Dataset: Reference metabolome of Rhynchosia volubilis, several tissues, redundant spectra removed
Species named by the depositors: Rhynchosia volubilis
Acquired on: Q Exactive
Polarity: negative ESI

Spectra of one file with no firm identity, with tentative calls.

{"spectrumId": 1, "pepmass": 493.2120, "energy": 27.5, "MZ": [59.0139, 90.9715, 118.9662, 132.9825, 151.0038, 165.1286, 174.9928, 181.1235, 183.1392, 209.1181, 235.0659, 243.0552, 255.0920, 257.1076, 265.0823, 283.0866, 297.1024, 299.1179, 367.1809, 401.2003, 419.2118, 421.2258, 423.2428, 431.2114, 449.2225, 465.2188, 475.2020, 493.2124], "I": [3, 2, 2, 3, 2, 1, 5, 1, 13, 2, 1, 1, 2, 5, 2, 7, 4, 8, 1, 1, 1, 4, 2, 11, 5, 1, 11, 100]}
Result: Losses from the precursor: H2O to 475.2020, CO2 to 449.2225. Fragments with one fitting formula: 165.1286 C11H17O-, 59.0139 C2H3O2-.

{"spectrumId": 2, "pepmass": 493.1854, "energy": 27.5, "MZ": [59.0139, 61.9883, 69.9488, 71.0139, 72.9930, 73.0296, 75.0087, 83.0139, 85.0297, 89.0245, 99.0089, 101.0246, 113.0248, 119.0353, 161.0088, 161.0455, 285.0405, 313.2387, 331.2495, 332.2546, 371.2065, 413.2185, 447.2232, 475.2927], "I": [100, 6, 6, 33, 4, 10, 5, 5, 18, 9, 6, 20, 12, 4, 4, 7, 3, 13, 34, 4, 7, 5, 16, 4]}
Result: Tentative composition C22H34ClO10-. (p = 0.66).
Ranked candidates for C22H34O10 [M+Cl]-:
- CC1=CC(=O)CC(C)(C)C1CCC(C)OC1OC(COC(=O)CC(=O)O)C(O)C(O)C1O (18%)
- other (82%)
Fragment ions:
- 59.0139 = C2H3O2-
- 71.0139 = C3H3O2-
- 73.0296 = C3H5O2-
- 75.0087 = C2H3O3-
- 83.0139 = C4H3O2-
- 85.0297 = C4H5O2-
- 89.0245 = C3H5O3-
- 99.0089 = C4H3O3-
- 101.0246 = C4H5O3-
- 113.0248 = C5H5O3-
- 161.0455 = C6H9O5-
- 313.2387 = C18H33O4-
- 413.2185 = C21H33O8-

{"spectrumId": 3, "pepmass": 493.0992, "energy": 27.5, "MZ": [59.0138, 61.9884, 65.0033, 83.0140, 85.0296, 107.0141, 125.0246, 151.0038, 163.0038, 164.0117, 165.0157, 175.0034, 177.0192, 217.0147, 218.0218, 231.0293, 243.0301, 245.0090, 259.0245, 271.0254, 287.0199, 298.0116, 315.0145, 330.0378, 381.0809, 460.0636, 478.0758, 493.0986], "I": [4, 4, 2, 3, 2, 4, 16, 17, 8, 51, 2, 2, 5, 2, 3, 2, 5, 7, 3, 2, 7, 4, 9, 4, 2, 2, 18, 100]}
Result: [M-H]- of C22H22O13; a weak lead is Laricitrin 3-O-glucoside, COc1cc(-c2oc3cc(O)cc(O)c3c(=O)c2OC2OC(CO)C(O)C(O)C2O)cc(O)c1O or something close to it. (p = 0.51).
Fragment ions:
- 59.0138 = C2H3O2-
- 65.0033 = C4HO-
- 83.0140 = C4H3O2-
- 85.0296 = C4H5O2-
- 125.0246 = C6H5O3-
- 177.0192 = C9H5O4-
- 243.0301 = C13H7O5-
- 259.0245 = C13H7O6-
- 478.0758 = C21H18O13-•
- 493.0986 = C22H21O13- precursor

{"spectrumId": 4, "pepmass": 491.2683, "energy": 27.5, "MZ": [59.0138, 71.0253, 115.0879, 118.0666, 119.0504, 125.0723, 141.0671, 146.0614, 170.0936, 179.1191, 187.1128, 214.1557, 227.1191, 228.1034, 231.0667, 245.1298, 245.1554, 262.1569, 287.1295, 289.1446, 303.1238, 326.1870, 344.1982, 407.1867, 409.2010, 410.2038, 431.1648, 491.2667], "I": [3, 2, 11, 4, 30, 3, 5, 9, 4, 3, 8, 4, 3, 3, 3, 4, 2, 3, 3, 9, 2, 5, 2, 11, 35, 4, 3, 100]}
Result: Fragments with one fitting formula: 170.0936 C7H12N3O2-, 141.0671 C6H9N2O2-, 125.0723 C6H9N2O-, 118.0666 C8H8N-, 115.0879 C5H11N2O-, 71.0253 C2H3N2O-, 59.0138 C2H3O2-.

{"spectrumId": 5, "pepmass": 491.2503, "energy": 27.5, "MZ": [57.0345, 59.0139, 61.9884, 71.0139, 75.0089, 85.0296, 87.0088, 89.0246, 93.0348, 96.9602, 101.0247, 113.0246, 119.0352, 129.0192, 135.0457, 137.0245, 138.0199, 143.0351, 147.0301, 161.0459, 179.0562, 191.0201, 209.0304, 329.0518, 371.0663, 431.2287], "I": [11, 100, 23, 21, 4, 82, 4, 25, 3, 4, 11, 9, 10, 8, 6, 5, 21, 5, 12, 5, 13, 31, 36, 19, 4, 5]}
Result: Tentative composition C23H39O11-. (p = 0.89).
Fragment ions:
- 57.0345 = C3H5O-
- 59.0139 = C2H3O2-
- 71.0139 = C3H3O2-
- 85.0296 = C4H5O2-
- 87.0088 = C3H3O3-
- 89.0246 = C3H5O3-
- 101.0247 = C4H5O3-
- 113.0246 = C5H5O3-
- 119.0352 = C4H7O4-
- 129.0192 = C5H5O4-
- 135.0457 = C8H7O2-
- 137.0245 = C7H5O3-
- 143.0351 = C6H7O4-
- 147.0301 = C5H7O5-
- 161.0459 = C6H9O5-
- 179.0562 = C6H11O6-
- 191.0201 = C6H7O7-
- 209.0304 = C6H9O8-
- 431.2287 = C21H35O9-

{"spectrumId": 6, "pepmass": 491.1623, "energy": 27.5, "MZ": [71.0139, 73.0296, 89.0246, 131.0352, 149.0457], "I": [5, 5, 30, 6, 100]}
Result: Fragments with one fitting formula: 149.0457 C5H9O5-, 131.0352 C5H7O4-, 89.0246 C3H5O3-. Commonly read as 89.0246 (lactate), though other structures fit. Ranked ion formulas (unconfirmed): C30H23N2O5- (score 0.12, explains 92%).

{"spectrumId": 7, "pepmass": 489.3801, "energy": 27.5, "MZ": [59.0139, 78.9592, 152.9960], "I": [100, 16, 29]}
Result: Ion formula C27H53O7-; adduct and structure open. (p = 0.95).
Fragment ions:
- 59.0139 = C2H3O2-

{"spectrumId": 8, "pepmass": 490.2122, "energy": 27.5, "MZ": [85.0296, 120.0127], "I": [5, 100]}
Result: Tentative composition C22H36NO9S-. (p = 0.71).
Fragment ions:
- 85.0296 = C4H5O2-
- 120.0127 = C3H6NO2S-

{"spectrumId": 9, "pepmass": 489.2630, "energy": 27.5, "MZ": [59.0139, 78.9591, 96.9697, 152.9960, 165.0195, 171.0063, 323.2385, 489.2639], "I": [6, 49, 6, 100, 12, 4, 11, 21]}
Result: Ion C24H42O8P-, likely [M-H]- of C24H43O8P; structure open. Class: Glycerophospholipids. (p = 0.89).
Ranked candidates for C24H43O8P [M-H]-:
- CCCCCc1cc(C)c(CCCCCCCCCCC(=O)OCC(O)COP(=O)(O)O)o1 (in silico) (6%)
- CCCCCc1oc(CCCCCCCCCC(=O)OCC(O)COP(=O)(O)O)c(C)c1C (in silico) (3%)
- other (91%)
Fragment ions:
- 59.0139 = C2H3O2-
- 78.9591 = O3P-
- 96.9697 = H2O4P-
- 152.9960 = C3H6O5P-
- 165.0195 = C8H5O4-
- 323.2385 = C23H31O-
- 489.2639 = C24H42O8P- precursor

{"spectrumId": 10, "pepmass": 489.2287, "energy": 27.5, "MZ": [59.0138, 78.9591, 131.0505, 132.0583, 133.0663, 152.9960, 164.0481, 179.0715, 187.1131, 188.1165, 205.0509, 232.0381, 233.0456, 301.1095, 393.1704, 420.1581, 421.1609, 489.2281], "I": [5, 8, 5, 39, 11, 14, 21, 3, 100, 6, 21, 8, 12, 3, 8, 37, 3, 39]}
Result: Tentative composition C30H33O6-. (p = 0.66).
Fragment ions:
- 59.0138 = C2H3O2-
- 131.0505 = C9H7O-
- 132.0583 = C9H8O-•
- 133.0663 = C9H9O-
- 164.0481 = C9H8O3-•
- 187.1131 = C13H15O-
- 205.0509 = C11H9O4-
- 233.0456 = C12H9O5-
- 393.1704 = C24H25O5-
- 420.1581 = C25H24O6-•
- 489.2281 = C30H33O6- precursor

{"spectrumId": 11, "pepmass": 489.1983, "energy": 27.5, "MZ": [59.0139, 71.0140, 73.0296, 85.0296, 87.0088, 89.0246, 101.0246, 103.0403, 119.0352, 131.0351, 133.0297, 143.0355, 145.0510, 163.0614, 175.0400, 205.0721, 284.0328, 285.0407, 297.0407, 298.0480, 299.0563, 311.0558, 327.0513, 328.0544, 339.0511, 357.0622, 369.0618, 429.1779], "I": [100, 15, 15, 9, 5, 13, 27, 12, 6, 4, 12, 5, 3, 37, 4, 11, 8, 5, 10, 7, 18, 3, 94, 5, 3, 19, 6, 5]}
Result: [M+CH3COO]- of C20H30O10; a weak lead is 2-Phenylethyl D-rutinoside, CC1OC(OCC2OC(OCCc3ccccc3)C(O)C(O)C2O)C(O)C(O)C1O or something close to it. (p = 0.61).
Ranked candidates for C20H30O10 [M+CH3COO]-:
- 2-Phenylethyl D-rutinoside, CC1OC(OCC2OC(OCCc3ccccc3)C(O)C(O)C2O)C(O)C(O)C1O (61%)
- other (39%)
Fragment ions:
- 59.0139 = C2H3O2-
- 71.0140 = C3H3O2-
- 73.0296 = C3H5O2-
- 85.0296 = C4H5O2-
- 87.0088 = C3H3O3-
- 89.0246 = C3H5O3-
- 101.0246 = C4H5O3-
- 103.0403 = C4H7O3-
- 119.0352 = C4H7O4-
- 133.0297 = C8H5O2-
- 143.0355 = C6H7O4-
- 163.0614 = C6H11O5-
- 205.0721 = C8H13O6-
- 429.1779 = C20H29O10-

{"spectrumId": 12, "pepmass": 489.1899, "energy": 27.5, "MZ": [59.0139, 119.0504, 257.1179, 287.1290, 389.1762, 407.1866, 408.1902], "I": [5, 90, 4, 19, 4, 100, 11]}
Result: No annotation.

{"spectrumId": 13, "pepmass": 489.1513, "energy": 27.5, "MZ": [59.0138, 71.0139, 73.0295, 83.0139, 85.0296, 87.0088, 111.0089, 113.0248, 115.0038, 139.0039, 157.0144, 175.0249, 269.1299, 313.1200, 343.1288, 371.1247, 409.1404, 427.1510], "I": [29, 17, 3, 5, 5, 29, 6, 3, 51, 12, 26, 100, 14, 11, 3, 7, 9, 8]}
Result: Losses from the precursor: C6H8O6 to 313.1200. Fragments with one fitting formula: 157.0144 C6H5O5-, 115.0038 C4H3O4-, 111.0089 C5H3O3-, 87.0088 C3H3O3-, 85.0296 C4H5O2-, 83.0139 C4H3O2-, 71.0139 C3H3O2-, 59.0138 C2H3O2-. Ranked ion formulas (unconfirmed): C23H25N2O10- (score 0.26, explains 100%).

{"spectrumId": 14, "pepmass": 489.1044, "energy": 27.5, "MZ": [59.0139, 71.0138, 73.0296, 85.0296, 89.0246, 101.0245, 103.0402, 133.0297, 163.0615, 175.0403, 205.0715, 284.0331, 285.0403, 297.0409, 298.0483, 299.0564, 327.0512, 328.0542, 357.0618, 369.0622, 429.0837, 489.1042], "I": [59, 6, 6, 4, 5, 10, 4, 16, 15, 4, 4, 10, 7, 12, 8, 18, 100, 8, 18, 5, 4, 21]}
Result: [M-H]- of C23H22O12; a weak lead is CC(=O)OCC1OC(c2c(O)cc(O)c3c(=O)cc(-c4ccc(O)c(O)c4)oc23)C(O)C(O)C1O or something close to it. Class: Flavonoids. (p = 0.52).
Ranked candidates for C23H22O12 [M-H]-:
- CC(=O)OCC1OC(c2c(O)cc(O)c3c(=O)cc(-c4ccc(O)c(O)c4)oc23)C(O)C(O)C1O (15%)
- other (85%)
Fragment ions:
- 59.0139 = C2H3O2-
- 71.0138 = C3H3O2-
- 73.0296 = C3H5O2-
- 89.0246 = C3H5O3-
- 101.0245 = C4H5O3-
- 133.0297 = C8H5O2-
- 163.0615 = C6H11O5-
- 175.0403 = C10H7O3-
- 205.0715 = C8H13O6-
- 285.0403 = C15H9O6-
- 297.0409 = C16H9O6-
- 299.0564 = C16H11O6-
- 327.0512 = C17H11O7-
- 357.0618 = C18H13O8-
- 369.0622 = C19H13O8-
- 429.0837 = C21H17O10-
- 489.1042 = C23H21O12- precursor

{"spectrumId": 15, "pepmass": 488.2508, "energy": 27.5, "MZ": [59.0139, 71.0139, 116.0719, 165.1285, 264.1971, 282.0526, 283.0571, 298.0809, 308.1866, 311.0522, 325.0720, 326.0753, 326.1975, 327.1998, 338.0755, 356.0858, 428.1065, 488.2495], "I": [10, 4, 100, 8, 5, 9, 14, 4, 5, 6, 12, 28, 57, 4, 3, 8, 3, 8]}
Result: Losses from the precursor: C6H10O5 to 326.1975. Fragments with one fitting formula: 165.1285 C11H17O-, 116.0719 C5H10NO2-, 59.0139 C2H3O2-.

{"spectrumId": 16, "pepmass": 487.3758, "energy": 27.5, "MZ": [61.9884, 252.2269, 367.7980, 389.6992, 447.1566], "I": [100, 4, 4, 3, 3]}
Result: Tentative composition C26H51N2O6-. (p = 0.66)

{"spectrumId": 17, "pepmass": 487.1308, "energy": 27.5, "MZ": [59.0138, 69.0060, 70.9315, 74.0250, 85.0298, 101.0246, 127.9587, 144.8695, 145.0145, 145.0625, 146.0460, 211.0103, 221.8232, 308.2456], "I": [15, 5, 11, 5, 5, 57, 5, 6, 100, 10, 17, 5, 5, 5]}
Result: Ion C17H27O16-, likely [M-H]- of C17H28O16; structure open. (p = 0.83).
Fragment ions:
- 59.0138 = C2H3O2-
- 85.0298 = C4H5O2-
- 101.0246 = C4H5O3-
- 145.0145 = C5H5O5-
- 211.0103 = C5H7O9-

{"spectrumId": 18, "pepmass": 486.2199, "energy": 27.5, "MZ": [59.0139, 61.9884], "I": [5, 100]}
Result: Fragments with one fitting formula: 59.0139 C2H3O2-. Ranked ion formulas (unconfirmed): C19H36NO13- (score 0.88, explains 84%).

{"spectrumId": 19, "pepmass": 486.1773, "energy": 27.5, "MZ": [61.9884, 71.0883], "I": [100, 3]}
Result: Ranked ion formulas (unconfirmed): C25H28NO9- (score 0.81, explains 79%).
